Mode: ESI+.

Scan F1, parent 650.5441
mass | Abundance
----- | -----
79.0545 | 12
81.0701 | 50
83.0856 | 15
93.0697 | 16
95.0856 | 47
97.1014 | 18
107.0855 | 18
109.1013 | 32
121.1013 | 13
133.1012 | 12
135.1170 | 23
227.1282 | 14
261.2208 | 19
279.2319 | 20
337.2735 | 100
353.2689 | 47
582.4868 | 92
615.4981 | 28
Fragments with one fitting formula: 135.1170 C10H15+, 133.1012 C10H13+, 121.1013 C9H13+, 109.1013 C8H13+, 107.0855 C8H11+, 97.1014 C7H13+, 95.0856 C7H11+, 93.0697 C7H9+, 83.0856 C6H11+, 81.0701 C6H9+, 79.0545 C6H7+. tR 6.6 min.

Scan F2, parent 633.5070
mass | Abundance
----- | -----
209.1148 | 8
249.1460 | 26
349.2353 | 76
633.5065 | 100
Ranked ion formulas (unconfirmed): C37H70NaO6+ (89% of fragment height). tR 7.2 min.

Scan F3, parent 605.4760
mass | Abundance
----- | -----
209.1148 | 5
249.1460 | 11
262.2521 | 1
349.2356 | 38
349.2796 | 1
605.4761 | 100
Ion formula probably C35H66NaO6+. Estimated probability 0.62. tR 6.6 min.
Annotated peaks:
- m/z 209.1148 C10H18NaO3+
- m/z 249.1460 C13H22NaO3+
- m/z 349.2356 C19H34NaO4+
- m/z 605.4761 C35H66NaO6+ (precursor)

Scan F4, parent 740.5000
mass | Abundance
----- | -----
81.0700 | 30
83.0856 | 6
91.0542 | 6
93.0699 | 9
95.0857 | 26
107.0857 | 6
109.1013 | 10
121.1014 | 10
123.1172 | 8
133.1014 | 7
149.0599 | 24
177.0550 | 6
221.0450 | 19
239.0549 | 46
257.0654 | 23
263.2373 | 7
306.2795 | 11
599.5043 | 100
Fragments with one fitting formula: 133.1014 C10H13+, 123.1172 C9H15+, 121.1014 C9H13+, 109.1013 C8H13+, 107.0857 C8H11+, 95.0857 C7H11+, 93.0699 C7H9+, 91.0542 C7H7+, 83.0856 C6H11+, 81.0700 C6H9+. tR 7.0 min.

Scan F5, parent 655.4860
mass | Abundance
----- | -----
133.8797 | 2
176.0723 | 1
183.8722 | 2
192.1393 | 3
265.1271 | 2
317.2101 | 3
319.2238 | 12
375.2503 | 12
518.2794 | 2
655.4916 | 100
Ion formula probably C39H68NaO6+. tR 6.6 min.
Annotated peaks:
- m/z 319.2238 C18H32NaO3+
- m/z 375.2503 C21H36NaO4+
- m/z 655.4916 C39H68NaO6+ (precursor)

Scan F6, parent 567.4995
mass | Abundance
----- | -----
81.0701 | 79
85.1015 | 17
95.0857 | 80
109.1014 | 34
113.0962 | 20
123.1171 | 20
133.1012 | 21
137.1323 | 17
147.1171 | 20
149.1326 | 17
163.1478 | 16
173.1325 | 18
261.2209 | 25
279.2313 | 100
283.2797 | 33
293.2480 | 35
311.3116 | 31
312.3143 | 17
Ion formula probably C35H67O5+. tR 7.2 min.
Annotated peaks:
- m/z 81.0701 C6H9+
- m/z 85.1015 C6H13+
- m/z 95.0857 C7H11+
- m/z 109.1014 C8H13+
- m/z 113.0962 C7H13O+
- m/z 123.1171 C9H15+
- m/z 133.1012 C10H13+
- m/z 137.1323 C10H17+
- m/z 147.1171 C11H15+
- m/z 149.1326 C11H17+
- m/z 163.1478 C12H19+
- m/z 173.1325 C13H17+
- m/z 261.2209 C18H29O+
- m/z 279.2313 C18H31O2+
- m/z 293.2480 C19H33O2+

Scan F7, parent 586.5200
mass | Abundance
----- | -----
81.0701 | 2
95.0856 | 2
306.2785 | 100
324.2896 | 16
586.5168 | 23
Tentatively the lipid Cer 36:2;O2 (C36H69NO3, [M+Na]+). Another ion of the same compound would help confirm this. Estimated probability 0.57. tR 7.3 min.
Annotated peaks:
- m/z 324.2896 C20H38NO2+
- m/z 586.5168 C36H69NNaO3+ (precursor)

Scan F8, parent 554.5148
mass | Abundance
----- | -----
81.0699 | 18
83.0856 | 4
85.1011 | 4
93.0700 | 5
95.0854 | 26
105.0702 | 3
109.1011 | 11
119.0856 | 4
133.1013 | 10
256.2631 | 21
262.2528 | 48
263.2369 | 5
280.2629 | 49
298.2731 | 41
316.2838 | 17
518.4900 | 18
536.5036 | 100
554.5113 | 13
Tentatively the lipid Cer 34:1;O3 (C34H67NO4, [M+H]+). Estimated probability 0.50. tR 6.8 min.
Annotated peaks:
- m/z 81.0699 C6H9+
- m/z 85.1011 C6H13+
- m/z 93.0700 C7H9+
- m/z 95.0854 C7H11+
- m/z 109.1011 C8H13+
- m/z 133.1013 C10H13+
- m/z 256.2631 C16H34NO+
- m/z 262.2528 C18H32N+
- m/z 263.2369 C18H31O+
- m/z 280.2629 C18H34NO+
- m/z 298.2731 C18H36NO2+
- m/z 316.2838 C18H38NO3+
- m/z 536.5036 C34H66NO3+ (loss of H2O)
- m/z 554.5113 C34H68NO4+ (precursor)

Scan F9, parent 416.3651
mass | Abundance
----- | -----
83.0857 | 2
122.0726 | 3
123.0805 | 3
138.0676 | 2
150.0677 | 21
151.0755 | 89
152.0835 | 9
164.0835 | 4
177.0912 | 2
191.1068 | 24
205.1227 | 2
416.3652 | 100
Ranked ion formulas (unconfirmed): C24H51NO2P+ (100% of fragment height). tR 6.8 min.

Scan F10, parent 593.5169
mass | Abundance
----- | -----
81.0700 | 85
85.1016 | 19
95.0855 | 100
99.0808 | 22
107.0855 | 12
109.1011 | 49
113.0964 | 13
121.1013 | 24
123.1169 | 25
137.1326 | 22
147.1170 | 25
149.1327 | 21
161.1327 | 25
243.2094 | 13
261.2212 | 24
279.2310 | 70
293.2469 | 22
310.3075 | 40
Likely formula C37H68O5 ([M+H]+, ion C37H69O5+). Likely class: Fatty Acyls. Estimated probability 0.84. tR 7.2 min.
Annotated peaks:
- m/z 81.0700 C6H9+
- m/z 85.1016 C6H13+
- m/z 95.0855 C7H11+
- m/z 99.0808 C6H11O+
- m/z 107.0855 C8H11+
- m/z 109.1011 C8H13+
- m/z 113.0964 C7H13O+
- m/z 121.1013 C9H13+
- m/z 123.1169 C9H15+
- m/z 137.1326 C10H17+
- m/z 147.1170 C11H15+
- m/z 149.1327 C11H17+
- m/z 161.1327 C12H17+
- m/z 243.2094 C18H27+
- m/z 261.2212 C18H29O+
- m/z 279.2310 C18H31O2+
- m/z 293.2469 C19H33O2+

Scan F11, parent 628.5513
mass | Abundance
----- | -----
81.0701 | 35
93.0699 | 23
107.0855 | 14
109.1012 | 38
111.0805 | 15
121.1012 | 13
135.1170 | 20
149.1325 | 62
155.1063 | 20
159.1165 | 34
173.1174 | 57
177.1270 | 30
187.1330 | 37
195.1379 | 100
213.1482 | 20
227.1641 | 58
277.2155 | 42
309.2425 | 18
Ranked ion formulas (unconfirmed): C37H74NO6+ (100% of fragment height). The first would be C37H70O6 as [M+NH4]+. If C37H74NO6+: peaks explained: 309.2425 C19H33O3+, 277.2155 C18H29O2+, 227.1641 C13H23O3+, 213.1482 C12H21O3+, 195.1379 C12H19O2+, 187.1330 C10H19O3+, 177.1270 C12H17O+, 173.1174 C9H17O3+, 159.1165 C12H15+, 155.1063 C9H15O2+, 149.1325 C11H17+, 135.1170 C10H15+, 121.1012 C9H13+, 111.0805 C7H11O+, 109.1012 C8H13+, 107.0855 C8H11+, 93.0699 C7H9+, 81.0701 C6H9+. tR 7.3 min.

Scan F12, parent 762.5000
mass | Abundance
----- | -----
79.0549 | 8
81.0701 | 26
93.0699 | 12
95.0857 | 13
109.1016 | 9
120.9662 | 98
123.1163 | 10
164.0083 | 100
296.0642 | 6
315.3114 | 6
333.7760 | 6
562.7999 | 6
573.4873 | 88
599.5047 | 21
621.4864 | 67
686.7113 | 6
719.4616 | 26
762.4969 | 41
Likely formula C41H74NO8P ([M+Na]+, ion C41H74NNaO8P+). Likely class: Glycerophospholipids. Estimated probability 0.89. tR 7.1 min.
Annotated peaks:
- m/z 79.0549 C6H7+
- m/z 81.0701 C6H9+
- m/z 93.0699 C7H9+
- m/z 95.0857 C7H11+
- m/z 109.1016 C8H13+
- m/z 123.1163 C9H15+
- m/z 164.0083 C2H8NNaO4P+
- m/z 719.4616 C39H69NaO8P+ (loss of C2H5N)
- m/z 762.4969 C41H74NNaO8P+ (precursor)

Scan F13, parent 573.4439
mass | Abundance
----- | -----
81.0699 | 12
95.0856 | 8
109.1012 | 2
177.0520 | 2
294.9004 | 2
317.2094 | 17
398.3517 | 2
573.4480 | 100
Ion formula probably C34H62NaO5+. tR 6.8 min.
Annotated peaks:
- m/z 81.0699 C6H9+
- m/z 95.0856 C7H11+
- m/z 109.1012 C8H13+
- m/z 177.0520 C8H10NaO3+
- m/z 317.2094 C18H30NaO3+
- m/z 573.4480 C34H62NaO5+ (precursor)

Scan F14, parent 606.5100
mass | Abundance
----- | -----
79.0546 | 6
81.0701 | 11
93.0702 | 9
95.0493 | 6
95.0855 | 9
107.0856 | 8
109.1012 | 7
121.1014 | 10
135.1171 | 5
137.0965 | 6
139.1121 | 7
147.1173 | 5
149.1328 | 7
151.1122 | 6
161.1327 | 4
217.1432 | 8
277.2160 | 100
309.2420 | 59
Likely formula C37H64O5 ([M+NH4]+, ion C37H68NO5+). Likely class: Glycerolipids. Estimated probability 0.80. tR 6.9 min.
Annotated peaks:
- m/z 79.0546 C6H7+
- m/z 81.0701 C6H9+
- m/z 93.0702 C7H9+
- m/z 95.0493 C6H7O+
- m/z 95.0855 C7H11+
- m/z 107.0856 C8H11+
- m/z 109.1012 C8H13+
- m/z 121.1014 C9H13+
- m/z 135.1171 C10H15+
- m/z 137.0965 C9H13O+
- m/z 139.1121 C9H15O+
- m/z 147.1173 C11H15+
- m/z 149.1328 C11H17+
- m/z 151.1122 C10H15O+
- m/z 161.1327 C12H17+
- m/z 217.1432 C11H21O4+
- m/z 277.2160 C18H29O2+
- m/z 309.2420 C19H33O3+

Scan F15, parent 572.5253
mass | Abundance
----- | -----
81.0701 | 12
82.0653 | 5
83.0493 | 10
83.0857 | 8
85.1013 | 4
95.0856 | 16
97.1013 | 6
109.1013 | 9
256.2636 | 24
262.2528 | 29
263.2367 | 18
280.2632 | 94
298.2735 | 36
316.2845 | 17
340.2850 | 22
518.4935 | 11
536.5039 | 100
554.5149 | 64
Tentatively the lipid Cer 34:0;O4 (C34H69NO5, [M+H]+). Estimated probability 0.61. tR 6.6 min.
Annotated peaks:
- m/z 81.0701 C6H9+
- m/z 82.0653 C5H8N+
- m/z 83.0493 C5H7O+
- m/z 83.0857 C6H11+
- m/z 85.1013 C6H13+
- m/z 95.0856 C7H11+
- m/z 97.1013 C7H13+
- m/z 109.1013 C8H13+
- m/z 256.2636 C16H34NO+
- m/z 262.2528 C18H32N+
- m/z 263.2367 C18H31O+
- m/z 280.2632 C18H34NO+
- m/z 298.2735 C18H36NO2+
- m/z 316.2845 C18H38NO3+
- m/z 518.4935 C34H64NO2+ (loss of 3 H2O)
- m/z 536.5039 C34H66NO3+ (loss of 2 H2O)
- m/z 554.5149 C34H68NO4+ (loss of H2O)

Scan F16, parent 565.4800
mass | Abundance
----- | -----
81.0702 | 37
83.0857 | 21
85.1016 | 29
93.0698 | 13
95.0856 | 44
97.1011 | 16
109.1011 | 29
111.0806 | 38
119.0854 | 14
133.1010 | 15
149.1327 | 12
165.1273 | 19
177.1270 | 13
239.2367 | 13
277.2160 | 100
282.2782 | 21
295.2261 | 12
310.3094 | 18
Fragments with one fitting formula: 149.1327 C11H17+, 133.1010 C10H13+, 119.0854 C9H11+, 109.1011 C8H13+, 97.1011 C7H13+, 95.0856 C7H11+, 93.0698 C7H9+, 85.1016 C6H13+, 83.0857 C6H11+, 81.0702 C6H9+. Ranked ion formulas (unconfirmed): C30H65N2O7+ (96% of fragment height). tR 6.5 min.

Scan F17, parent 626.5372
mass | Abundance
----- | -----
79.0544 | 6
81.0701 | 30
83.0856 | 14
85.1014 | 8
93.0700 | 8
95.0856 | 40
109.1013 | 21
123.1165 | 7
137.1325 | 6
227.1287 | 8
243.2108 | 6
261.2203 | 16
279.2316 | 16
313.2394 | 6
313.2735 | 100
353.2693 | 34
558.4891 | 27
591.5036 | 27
Ion formula probably C37H72NO6+. A better scan would help confirm this. Estimated probability 0.78. tR 7.0 min.
Annotated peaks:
- m/z 79.0544 C6H7+
- m/z 81.0701 C6H9+
- m/z 83.0856 C6H11+
- m/z 85.1014 C6H13+
- m/z 93.0700 C7H9+
- m/z 95.0856 C7H11+
- m/z 109.1013 C8H13+
- m/z 123.1165 C9H15+
- m/z 137.1325 C10H17+
- m/z 227.1287 C12H19O4+
- m/z 243.2108 C18H27+
- m/z 261.2203 C18H29O+
- m/z 279.2316 C18H31O2+
- m/z 313.2735 C19H37O3+
- m/z 353.2693 C21H37O4+
- m/z 558.4891 C36H64NO3+ (loss of CH8O3)

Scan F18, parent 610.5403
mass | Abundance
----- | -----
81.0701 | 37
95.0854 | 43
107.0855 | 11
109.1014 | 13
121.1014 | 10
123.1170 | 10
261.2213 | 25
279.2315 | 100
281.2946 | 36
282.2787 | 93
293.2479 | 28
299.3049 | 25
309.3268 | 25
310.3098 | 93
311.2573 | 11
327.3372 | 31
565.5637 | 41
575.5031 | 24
Ion formula probably C37H72NO5+. A better scan would help confirm this. Estimated probability 0.88. tR 7.2 min.
Annotated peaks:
- m/z 81.0701 C6H9+
- m/z 95.0854 C7H11+
- m/z 107.0855 C8H11+
- m/z 109.1014 C8H13+
- m/z 121.1014 C9H13+
- m/z 123.1170 C9H15+
- m/z 261.2213 C18H29O+
- m/z 279.2315 C18H31O2+
- m/z 282.2787 C18H36NO+
- m/z 293.2479 C19H33O2+
- m/z 310.3098 C20H40NO+
- m/z 311.2573 C19H35O3+
- m/z 575.5031 C37H67O4+ (loss of H2O + NH3)

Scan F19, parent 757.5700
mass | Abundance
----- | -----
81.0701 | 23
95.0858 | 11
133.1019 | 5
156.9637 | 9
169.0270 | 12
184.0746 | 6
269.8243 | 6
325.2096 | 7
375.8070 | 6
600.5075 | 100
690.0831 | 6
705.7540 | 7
Fragments with one fitting formula: 133.1019 C10H13+, 95.0858 C7H11+, 81.0701 C6H9+. tR 7.3 min.

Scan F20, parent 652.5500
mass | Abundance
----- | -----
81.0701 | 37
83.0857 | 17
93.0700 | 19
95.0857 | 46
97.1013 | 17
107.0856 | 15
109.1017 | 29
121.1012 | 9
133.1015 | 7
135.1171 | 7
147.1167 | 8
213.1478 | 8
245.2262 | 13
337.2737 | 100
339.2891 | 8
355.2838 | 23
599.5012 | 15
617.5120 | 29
Ion formula probably C39H74NO6+. tR 6.9 min.
Annotated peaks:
- m/z 81.0701 C6H9+
- m/z 83.0857 C6H11+
- m/z 93.0700 C7H9+
- m/z 95.0857 C7H11+
- m/z 97.1013 C7H13+
- m/z 107.0856 C8H11+
- m/z 109.1017 C8H13+
- m/z 121.1012 C9H13+
- m/z 133.1015 C10H13+
- m/z 135.1171 C10H15+
- m/z 147.1167 C11H15+
- m/z 213.1478 C12H21O3+
- m/z 245.2262 C18H29+
- m/z 337.2737 C21H37O3+
- m/z 339.2891 C21H39O3+
- m/z 355.2838 C21H39O4+
- m/z 599.5012 C39H67O4+ (loss of 2 H2O + NH3)
- m/z 617.5120 C39H69O5+ (loss of H2O + NH3)

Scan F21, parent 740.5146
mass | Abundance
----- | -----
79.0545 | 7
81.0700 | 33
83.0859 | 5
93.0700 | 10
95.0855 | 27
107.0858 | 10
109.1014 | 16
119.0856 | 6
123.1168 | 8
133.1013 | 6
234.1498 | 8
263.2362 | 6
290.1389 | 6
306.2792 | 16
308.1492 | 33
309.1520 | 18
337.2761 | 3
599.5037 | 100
Fragments with one fitting formula: 133.1013 C10H13+, 123.1168 C9H15+, 119.0856 C9H11+, 109.1014 C8H13+, 107.0858 C8H11+, 95.0855 C7H11+, 93.0700 C7H9+, 83.0859 C6H11+, 81.0700 C6H9+, 79.0545 C6H7+. tR 6.5 min.

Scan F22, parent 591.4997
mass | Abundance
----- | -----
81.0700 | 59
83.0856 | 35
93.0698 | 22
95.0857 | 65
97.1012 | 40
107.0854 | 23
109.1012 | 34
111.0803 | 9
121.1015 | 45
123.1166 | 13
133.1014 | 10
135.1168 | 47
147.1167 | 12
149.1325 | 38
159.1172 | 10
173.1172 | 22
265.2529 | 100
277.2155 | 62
Ion formula probably C37H67O5+. A better scan would help confirm this. Estimated probability 0.66. tR 6.5 min.
Annotated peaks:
- m/z 81.0700 C6H9+
- m/z 83.0856 C6H11+
- m/z 93.0698 C7H9+
- m/z 95.0857 C7H11+
- m/z 97.1012 C7H13+
- m/z 107.0854 C8H11+
- m/z 109.1012 C8H13+
- m/z 111.0803 C7H11O+
- m/z 121.1015 C9H13+
- m/z 123.1166 C9H15+
- m/z 133.1014 C10H13+
- m/z 135.1168 C10H15+
- m/z 147.1167 C11H15+
- m/z 149.1325 C11H17+
- m/z 159.1172 C12H15+
- m/z 173.1172 C9H17O3+
- m/z 265.2529 C18H33O+
- m/z 277.2155 C18H29O2+

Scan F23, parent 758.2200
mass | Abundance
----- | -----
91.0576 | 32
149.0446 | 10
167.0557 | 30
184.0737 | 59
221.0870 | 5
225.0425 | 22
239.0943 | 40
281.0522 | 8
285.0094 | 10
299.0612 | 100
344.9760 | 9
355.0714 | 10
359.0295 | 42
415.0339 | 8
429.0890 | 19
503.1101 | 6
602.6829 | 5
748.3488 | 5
Reads as siloxane background ion. Estimated probability 0.95. tR 6.6 min.

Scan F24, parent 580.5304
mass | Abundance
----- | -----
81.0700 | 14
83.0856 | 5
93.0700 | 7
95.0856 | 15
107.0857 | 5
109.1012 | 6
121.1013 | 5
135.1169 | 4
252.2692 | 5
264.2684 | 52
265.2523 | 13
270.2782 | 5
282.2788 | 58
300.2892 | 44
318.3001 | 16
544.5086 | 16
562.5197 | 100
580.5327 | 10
Tentatively the lipid Cer 36:2;O3 (C36H69NO4, [M+H]+). Estimated probability 0.65. tR 6.7 min.
Annotated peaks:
- m/z 81.0700 C6H9+
- m/z 83.0856 C6H11+
- m/z 93.0700 C7H9+
- m/z 95.0856 C7H11+
- m/z 107.0857 C8H11+
- m/z 109.1012 C8H13+
- m/z 121.1013 C9H13+
- m/z 135.1169 C10H15+
- m/z 252.2692 C17H34N+
- m/z 264.2684 C18H34N+
- m/z 265.2523 C18H33O+
- m/z 270.2782 C17H36NO+
- m/z 282.2788 C18H36NO+
- m/z 300.2892 C18H38NO2+
- m/z 318.3001 C18H40NO3+
- m/z 544.5086 C36H66NO2+ (loss of 2 H2O)
- m/z 562.5197 C36H68NO3+ (loss of H2O)
- m/z 580.5327 C36H70NO4+ (precursor)

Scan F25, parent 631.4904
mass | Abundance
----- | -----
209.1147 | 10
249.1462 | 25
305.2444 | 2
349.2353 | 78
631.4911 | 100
Ion formula probably C37H68NaO6+. tR 6.7 min.
Annotated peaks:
- m/z 209.1147 C10H18NaO3+
- m/z 249.1462 C13H22NaO3+
- m/z 349.2353 C19H34NaO4+
- m/z 631.4911 C37H68NaO6+ (precursor)

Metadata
Organism: Zea mays, Bacillus subtilis
Instrument: Q-Exactive
Preparation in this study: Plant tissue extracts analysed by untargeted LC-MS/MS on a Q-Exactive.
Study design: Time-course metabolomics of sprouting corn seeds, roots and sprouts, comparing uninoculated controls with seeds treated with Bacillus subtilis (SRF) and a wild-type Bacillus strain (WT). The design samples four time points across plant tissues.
Time: time point T4
Material: seed
Study: Corn Time Laps II
